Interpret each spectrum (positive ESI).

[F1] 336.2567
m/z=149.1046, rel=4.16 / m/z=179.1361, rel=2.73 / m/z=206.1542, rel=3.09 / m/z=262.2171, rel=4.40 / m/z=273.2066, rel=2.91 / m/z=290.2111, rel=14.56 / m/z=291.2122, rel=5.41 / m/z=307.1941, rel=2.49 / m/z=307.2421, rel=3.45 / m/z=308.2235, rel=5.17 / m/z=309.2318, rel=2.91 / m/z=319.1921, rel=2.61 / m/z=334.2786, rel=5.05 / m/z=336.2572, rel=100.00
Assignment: Ion formula probably C20H34NO3+. A better scan would help confirm this. Retention time: 331 s.

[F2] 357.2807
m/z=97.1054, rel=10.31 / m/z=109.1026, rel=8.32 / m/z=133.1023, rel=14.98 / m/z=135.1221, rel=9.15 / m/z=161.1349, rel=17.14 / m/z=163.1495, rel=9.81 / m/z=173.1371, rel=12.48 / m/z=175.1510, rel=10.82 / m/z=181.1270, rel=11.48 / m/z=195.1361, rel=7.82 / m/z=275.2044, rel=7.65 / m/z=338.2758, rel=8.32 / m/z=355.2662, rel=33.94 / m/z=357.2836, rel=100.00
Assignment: Ion formula probably C24H37O2+. Retention time: 332 s.

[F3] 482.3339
m/z=75.0253, rel=19.56, ion=C3H7S+ / m/z=92.0546, rel=19.71, ion=C3H10NS+ / m/z=145.0993, rel=18.44 / m/z=319.2440, rel=17.81 / m/z=335.1942, rel=21.46 / m/z=337.2475, rel=18.76 / m/z=355.2581, rel=17.97 / m/z=446.3107, rel=36.89, ion=C27H44NO2S+ (loss of 2 H2O) / m/z=463.3024, rel=16.53 / m/z=464.3190, rel=100.00, ion=C27H46NO3S+ (loss of H2O) / m/z=465.3219, rel=22.41 / m/z=479.3390, rel=16.53 / m/z=480.3206, rel=48.34 / m/z=482.3354, rel=80.76, ion=C27H48NO4S+ precursor
Assignment: [M+H]+ of C27H47NO4S; a weak lead is CSCCNC(=O)CCC(C)C1CCC2C3C(O)CC4CC(O)CCC4(C)C3CC(O)C12C or something close to it. A better scan would help confirm this. Retention time: 332 s.
Ranked candidates for C27H47NO4S [M+H]+: CSCCNC(=O)CCC(C)C1CCC2C3C(O)CC4CC(O)CCC4(C)C3CC(O)C12C, p=33%; CSCCNC(=O)CCC(C)C1CCC2C3C(O)C(O)C4CC(O)CCC4(C)C3CCC12C, p=10%; other, p=57%

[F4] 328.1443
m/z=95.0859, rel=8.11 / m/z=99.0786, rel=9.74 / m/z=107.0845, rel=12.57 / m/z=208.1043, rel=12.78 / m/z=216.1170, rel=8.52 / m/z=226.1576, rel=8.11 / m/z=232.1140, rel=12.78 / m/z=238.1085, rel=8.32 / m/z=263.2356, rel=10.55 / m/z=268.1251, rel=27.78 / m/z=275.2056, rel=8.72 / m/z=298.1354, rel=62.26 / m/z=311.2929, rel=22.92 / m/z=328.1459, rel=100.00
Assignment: Neutral losses: CH2O to 298.1354. Fragments with one fitting formula: 95.0859 C7H11+. Retention time: 332 s.

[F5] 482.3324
m/z=75.0265, rel=62.40, ion=C3H7S+ / m/z=92.0522, rel=25.07, ion=C3H10NS+ / m/z=133.1012, rel=25.39, ion=C10H13+ / m/z=159.1187, rel=30.54, ion=C12H15+ / m/z=335.1927, rel=54.64 / m/z=335.2344, rel=32.79 / m/z=353.2068, rel=31.20 / m/z=429.3039, rel=45.65, ion=C24H45O4S+ (loss of C3H3N) / m/z=434.3300, rel=32.79 / m/z=462.2968, rel=27.98 / m/z=463.3558, rel=27.98 / m/z=464.3226, rel=100.00, ion=C27H46NO3S+ (loss of H2O) / m/z=480.3234, rel=55.96 / m/z=482.3353, rel=67.53, ion=C27H48NO4S+ precursor
Assignment: [M+H]+ of C27H47NO4S; a weak lead is CSCCNC(=O)CCC(C)C1CCC2C3C(O)CC4CC(O)CCC4(C)C3CC(O)C12C or something close to it. A better scan would help confirm this. Retention time: 333 s.
Ranked candidates for C27H47NO4S [M+H]+: CSCCNC(=O)CCC(C)C1CCC2C3C(O)CC4CC(O)CCC4(C)C3CC(O)C12C, p=37%; CSCCNC(=O)CCC(C)C1CCC2C3C(O)C(O)C4CC(O)CCC4(C)C3CCC12C, p=11%; other, p=52%

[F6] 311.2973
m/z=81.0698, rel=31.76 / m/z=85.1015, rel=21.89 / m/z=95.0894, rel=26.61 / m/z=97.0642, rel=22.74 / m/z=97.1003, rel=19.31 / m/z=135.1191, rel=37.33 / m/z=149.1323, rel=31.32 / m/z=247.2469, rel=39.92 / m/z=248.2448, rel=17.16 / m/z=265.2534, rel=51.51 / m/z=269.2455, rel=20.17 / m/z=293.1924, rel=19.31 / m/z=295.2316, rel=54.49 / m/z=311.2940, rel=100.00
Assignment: Ion formula probably C20H39O2+. A better scan would help confirm this. Some main peaks are unassigned, so the spectrum may be mixed. Retention time: 334 s.

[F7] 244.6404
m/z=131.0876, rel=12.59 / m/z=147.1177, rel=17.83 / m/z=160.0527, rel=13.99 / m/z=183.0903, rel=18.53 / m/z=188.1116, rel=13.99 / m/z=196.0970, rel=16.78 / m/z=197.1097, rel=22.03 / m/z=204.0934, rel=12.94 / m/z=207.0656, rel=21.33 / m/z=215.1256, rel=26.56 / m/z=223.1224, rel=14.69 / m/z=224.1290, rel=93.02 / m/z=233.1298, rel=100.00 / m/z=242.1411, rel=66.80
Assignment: No annotation. Retention time: 344 s.

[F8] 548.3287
m/z=147.1194, rel=8.48, ion=C8H19S+ / m/z=159.1149, rel=10.54 / m/z=199.1528, rel=11.41, ion=C12H23S+ / m/z=397.3136, rel=100.00, ion=C24H45O2S+ / m/z=398.3166, rel=22.94 / m/z=415.3223, rel=77.83, ion=C24H47O3S+ / m/z=416.3244, rel=25.00 / m/z=450.3568, rel=62.06 / m/z=451.3651, rel=8.37 / m/z=455.3119, rel=8.70 / m/z=466.3572, rel=15.43, ion=C27H48NO5+ (loss of H2O3S) / m/z=545.3036, rel=11.74 / m/z=545.3456, rel=16.42 / m/z=546.3618, rel=11.08
Assignment: Ion formula probably C27H50NO8S+. A better scan would help confirm this. Retention time: 345 s.

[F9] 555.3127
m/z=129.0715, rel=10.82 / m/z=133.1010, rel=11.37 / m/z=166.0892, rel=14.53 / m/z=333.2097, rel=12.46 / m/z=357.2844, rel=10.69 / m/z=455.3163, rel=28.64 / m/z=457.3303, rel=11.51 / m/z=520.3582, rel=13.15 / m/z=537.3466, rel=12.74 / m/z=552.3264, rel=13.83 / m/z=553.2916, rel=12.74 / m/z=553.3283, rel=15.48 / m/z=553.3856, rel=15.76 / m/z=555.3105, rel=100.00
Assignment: Unassigned. Retention time: 347 s.

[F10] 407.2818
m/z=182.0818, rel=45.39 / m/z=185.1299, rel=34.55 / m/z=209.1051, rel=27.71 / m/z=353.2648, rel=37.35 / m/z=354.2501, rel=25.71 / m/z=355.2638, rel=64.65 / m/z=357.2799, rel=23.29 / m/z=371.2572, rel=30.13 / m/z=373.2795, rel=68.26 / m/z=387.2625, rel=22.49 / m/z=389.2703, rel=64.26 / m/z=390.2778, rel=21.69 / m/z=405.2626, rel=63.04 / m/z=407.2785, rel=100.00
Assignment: Ion formula probably C24H39O5+. Retention time: 347 s.

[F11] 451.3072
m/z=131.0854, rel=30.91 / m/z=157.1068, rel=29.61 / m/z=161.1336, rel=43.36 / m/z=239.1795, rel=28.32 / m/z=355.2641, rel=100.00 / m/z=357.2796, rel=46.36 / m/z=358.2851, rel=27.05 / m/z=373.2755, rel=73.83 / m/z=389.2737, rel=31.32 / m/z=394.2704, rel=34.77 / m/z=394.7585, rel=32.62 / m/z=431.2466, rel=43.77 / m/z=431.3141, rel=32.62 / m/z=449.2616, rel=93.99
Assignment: Ion formula probably C26H43O6+. Retention time: 352 s.

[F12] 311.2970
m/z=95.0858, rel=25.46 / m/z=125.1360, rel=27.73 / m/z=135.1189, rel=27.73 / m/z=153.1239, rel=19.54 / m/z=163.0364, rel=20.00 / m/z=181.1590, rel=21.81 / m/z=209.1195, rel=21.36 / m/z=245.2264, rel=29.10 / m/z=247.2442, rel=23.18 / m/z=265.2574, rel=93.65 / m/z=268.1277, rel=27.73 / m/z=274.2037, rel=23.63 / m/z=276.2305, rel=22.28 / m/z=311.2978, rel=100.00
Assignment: Ion formula probably C20H39O2+. Some main peaks are unassigned, so the spectrum may be mixed. Retention time: 353 s.

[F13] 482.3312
m/z=75.0255, rel=11.68, ion=C3H7S+ / m/z=92.0543, rel=17.27, ion=C3H10NS+ / m/z=145.1047, rel=7.99, ion=C8H17S+ / m/z=157.1015, rel=8.23, ion=C12H13+ / m/z=319.2423, rel=12.78, ion=C24H31+ / m/z=337.2559, rel=26.61 / m/z=428.3002, rel=100.00, ion=C27H42NOS+ (loss of 3 H2O) / m/z=429.3032, rel=20.29 / m/z=430.3027, rel=10.94 / m/z=446.3108, rel=52.59, ion=C27H44NO2S+ (loss of 2 H2O) / m/z=447.3126, rel=23.17 / m/z=464.3211, rel=41.48, ion=C27H46NO3S+ (loss of H2O) / m/z=465.3256, rel=9.28 / m/z=482.3320, rel=76.56, ion=C27H48NO4S+ precursor
Assignment: [M+H]+ of C27H47NO4S; a weak lead is CSCCNC(=O)CCC(C)C1CCC2C3C(O)CC4CC(O)CCC4(C)C3CC(O)C12C or something close to it. Likely class: Steroids and steroid derivatives. Retention time: 356 s.
Ranked candidates for C27H47NO4S [M+H]+: CSCCNC(=O)CCC(C)C1CCC2C3C(O)CC4CC(O)CCC4(C)C3CC(O)C12C, p=41%; CSCCNC(=O)CCC(C)C1CCC2C3C(O)C(O)C4CC(O)CCC4(C)C3CCC12C, p=12%; other, p=47%

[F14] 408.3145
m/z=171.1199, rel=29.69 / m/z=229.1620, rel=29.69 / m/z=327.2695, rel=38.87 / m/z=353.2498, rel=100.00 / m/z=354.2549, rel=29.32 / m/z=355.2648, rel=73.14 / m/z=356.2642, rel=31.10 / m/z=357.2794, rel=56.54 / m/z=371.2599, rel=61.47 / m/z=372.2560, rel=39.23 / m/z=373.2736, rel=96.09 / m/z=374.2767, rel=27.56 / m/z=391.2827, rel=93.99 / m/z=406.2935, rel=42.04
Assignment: Ion formula probably C24H42NO4+. Retention time: 358 s.

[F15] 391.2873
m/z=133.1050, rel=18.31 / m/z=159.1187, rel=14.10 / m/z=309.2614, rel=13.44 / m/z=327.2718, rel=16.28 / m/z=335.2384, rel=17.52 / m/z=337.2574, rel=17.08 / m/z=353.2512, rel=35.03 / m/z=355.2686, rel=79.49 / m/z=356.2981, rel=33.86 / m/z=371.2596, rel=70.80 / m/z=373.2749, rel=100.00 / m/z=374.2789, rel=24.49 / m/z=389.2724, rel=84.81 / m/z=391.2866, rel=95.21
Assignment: Composition C24H39O4+; not identified further. Retention time: 360 s.

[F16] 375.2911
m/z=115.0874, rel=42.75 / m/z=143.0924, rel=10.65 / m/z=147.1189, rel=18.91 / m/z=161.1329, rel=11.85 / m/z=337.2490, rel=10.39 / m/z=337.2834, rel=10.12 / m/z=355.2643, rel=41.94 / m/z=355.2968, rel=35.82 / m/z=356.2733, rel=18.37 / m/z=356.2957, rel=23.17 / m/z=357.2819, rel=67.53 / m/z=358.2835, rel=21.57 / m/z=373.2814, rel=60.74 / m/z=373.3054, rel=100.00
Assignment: Ion formula probably C24H39O3+. Some main peaks are unassigned, so the spectrum may be mixed. Retention time: 363 s.

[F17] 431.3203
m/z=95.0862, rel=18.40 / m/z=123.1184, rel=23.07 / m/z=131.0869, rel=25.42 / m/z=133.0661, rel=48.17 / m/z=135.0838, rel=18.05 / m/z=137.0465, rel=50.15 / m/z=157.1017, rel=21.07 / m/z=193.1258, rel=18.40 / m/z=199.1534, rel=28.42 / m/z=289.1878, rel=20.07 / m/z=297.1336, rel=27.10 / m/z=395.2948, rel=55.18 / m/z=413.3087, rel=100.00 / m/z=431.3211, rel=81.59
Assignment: Composition C27H43O4+; not identified further. A better scan would help confirm this. Retention time: 363 s.

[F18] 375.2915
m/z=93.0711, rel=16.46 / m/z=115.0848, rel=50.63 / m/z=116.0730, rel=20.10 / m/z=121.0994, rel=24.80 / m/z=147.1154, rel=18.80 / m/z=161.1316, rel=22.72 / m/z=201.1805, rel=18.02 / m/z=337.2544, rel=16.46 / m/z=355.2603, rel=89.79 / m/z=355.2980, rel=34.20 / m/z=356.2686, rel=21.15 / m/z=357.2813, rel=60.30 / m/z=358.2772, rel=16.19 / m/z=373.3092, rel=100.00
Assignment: Ion formula probably C24H39O3+. Retention time: 364 s.

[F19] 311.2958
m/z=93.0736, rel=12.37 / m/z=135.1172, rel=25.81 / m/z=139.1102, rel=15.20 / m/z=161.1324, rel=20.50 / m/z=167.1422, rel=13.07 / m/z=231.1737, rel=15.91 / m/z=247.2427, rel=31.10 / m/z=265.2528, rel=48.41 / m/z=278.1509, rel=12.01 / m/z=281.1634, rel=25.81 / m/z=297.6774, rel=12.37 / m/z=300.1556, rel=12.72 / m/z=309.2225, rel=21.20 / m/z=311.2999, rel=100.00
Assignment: Neutral losses: C2H6O to 265.2528. Retention time: 367 s.

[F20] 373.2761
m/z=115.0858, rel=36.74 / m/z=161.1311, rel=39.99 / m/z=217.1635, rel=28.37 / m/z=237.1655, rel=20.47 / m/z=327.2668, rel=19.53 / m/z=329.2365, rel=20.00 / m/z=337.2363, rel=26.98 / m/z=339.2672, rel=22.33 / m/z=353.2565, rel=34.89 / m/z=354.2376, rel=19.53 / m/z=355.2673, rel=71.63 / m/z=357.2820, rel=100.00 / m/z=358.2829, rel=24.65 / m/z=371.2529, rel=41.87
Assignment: Ion formula probably C24H37O3+. Retention time: 367 s.

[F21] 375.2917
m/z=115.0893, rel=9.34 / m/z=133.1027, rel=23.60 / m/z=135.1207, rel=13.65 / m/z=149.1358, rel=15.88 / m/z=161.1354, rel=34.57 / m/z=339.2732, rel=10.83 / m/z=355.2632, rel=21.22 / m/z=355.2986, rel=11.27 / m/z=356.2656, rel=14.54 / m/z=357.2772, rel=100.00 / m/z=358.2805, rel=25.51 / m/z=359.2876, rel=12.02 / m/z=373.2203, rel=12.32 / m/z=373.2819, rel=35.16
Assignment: Composition C24H39O3+; not identified further. Retention time: 368 s.

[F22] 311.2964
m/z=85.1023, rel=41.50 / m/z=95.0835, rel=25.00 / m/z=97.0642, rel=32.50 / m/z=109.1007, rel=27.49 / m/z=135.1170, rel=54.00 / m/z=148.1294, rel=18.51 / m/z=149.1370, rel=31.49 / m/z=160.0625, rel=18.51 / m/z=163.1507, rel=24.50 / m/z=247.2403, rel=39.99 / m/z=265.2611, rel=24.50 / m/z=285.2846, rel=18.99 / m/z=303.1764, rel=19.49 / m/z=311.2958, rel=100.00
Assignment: Ion formula probably C20H39O2+. Some main peaks are unassigned, so the spectrum may be mixed. Retention time: 372 s.

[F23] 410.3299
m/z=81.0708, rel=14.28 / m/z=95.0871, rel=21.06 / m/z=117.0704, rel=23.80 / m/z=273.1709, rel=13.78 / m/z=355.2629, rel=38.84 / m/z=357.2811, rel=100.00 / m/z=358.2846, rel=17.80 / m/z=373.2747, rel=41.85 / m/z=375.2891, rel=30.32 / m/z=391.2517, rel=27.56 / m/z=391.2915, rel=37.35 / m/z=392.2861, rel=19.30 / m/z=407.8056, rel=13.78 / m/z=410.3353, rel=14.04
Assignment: Ion formula probably C24H44NO4+. Retention time: 372 s.

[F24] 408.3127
m/z=145.1028, rel=17.08, ion=C11H13+ / m/z=149.1348, rel=8.67 / m/z=199.1512, rel=7.80 / m/z=213.1660, rel=8.01, ion=C16H21+ / m/z=245.1540, rel=5.40 / m/z=309.2592, rel=58.50, ion=C23H33+ (loss of CH9NO4) / m/z=310.2629, rel=12.00 / m/z=337.2551, rel=22.78, ion=C24H33O+ (loss of H9NO3) / m/z=355.2648, rel=58.30, ion=C24H35O2+ (loss of 2 H2O + NH3) / m/z=356.2713, rel=9.19 / m/z=373.2759, rel=73.93, ion=C24H37O3+ (loss of H2O + NH3) / m/z=374.2780, rel=14.11 / m/z=391.2858, rel=100.00, ion=C24H39O4+ (loss of NH3) / m/z=392.2891, rel=15.89
Assignment: Tentatively 12-Ketolithocholic acid, CC(CCC(=O)O)C1CCC2C3CCC4CC(O)CCC4(C)C3CC(=O)C12C (C24H38O4, [M+NH4]+). Retention time: 376 s.
Ranked candidates for C24H38O4 [M+NH4]+: 12-Ketolithocholic acid, CC(CCC(=O)O)C1CCC2C3CCC4CC(O)CCC4(C)C3CC(=O)C12C, p=56%; 7beta-Hydroxy-12-oxo-5beta-cholan-24-oic Acid, CC(CCC(=O)O)C1CCC2C3C(O)CC4CCCCC4(C)C3CC(=O)C12C, p=7%; 3a,7k-chenodeoxy-cholic-acid, CC(CCC(=O)O)C1CCC2C3C(=O)CC4CC(O)CCC4(C)C3CCC12C, p=6%; other, p=31%

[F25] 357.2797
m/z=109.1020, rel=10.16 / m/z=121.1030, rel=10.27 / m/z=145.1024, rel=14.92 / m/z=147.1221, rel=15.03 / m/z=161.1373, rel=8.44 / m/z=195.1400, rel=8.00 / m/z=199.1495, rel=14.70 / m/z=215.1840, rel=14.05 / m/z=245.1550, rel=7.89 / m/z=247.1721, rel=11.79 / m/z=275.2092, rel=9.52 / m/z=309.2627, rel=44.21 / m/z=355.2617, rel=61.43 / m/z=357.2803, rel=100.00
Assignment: Ion formula probably C24H37O2+. A better scan would help confirm this. Retention time: 377 s.

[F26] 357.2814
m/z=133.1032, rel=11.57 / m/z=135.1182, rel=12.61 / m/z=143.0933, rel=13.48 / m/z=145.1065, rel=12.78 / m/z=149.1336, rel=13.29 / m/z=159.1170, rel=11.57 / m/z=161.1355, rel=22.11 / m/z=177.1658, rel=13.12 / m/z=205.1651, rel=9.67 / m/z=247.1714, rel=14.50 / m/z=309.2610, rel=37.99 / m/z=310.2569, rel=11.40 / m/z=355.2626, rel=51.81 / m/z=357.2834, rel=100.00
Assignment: Composition C24H37O2+; not identified further. A better scan would help confirm this. Retention time: 379 s.

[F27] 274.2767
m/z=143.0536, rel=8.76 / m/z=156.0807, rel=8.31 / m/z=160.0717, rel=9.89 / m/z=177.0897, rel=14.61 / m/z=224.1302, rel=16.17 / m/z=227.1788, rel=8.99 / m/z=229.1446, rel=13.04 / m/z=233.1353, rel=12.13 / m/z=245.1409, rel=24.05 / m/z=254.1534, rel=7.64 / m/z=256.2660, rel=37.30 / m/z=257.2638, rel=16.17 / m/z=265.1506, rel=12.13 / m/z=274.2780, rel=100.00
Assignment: Neutral losses: H2O to 256.2660. Retention time: 380 s.

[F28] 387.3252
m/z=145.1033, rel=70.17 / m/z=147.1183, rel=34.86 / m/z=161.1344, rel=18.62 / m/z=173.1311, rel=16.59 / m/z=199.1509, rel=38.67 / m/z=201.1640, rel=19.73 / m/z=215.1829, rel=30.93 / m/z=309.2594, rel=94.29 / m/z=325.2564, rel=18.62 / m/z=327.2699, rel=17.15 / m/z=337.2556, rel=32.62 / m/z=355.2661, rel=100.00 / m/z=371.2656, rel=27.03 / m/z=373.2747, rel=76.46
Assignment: Composition C21H43N2O4+; not identified further. A better scan would help confirm this. Some main peaks are unassigned, so the spectrum may be mixed. Retention time: 380 s.

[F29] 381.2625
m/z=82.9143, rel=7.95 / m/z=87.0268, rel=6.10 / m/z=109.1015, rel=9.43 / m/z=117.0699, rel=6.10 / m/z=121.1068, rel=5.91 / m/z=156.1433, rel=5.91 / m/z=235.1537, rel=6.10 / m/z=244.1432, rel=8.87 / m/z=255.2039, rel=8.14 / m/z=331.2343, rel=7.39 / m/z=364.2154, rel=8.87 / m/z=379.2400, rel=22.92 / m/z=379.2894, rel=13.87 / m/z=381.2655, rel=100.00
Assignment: Ion formula probably C22H37O5+. A better scan would help confirm this. Retention time: 382 s.

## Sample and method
Species: Mus musculus
Mass spectrometer: maXis
Preparation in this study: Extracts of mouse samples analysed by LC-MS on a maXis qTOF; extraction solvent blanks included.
Genotype: Cd8a knockout
Model: MUP-uPA
Project: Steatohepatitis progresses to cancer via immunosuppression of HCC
Keywords: HCC, NAFLD, NASH
MassIVE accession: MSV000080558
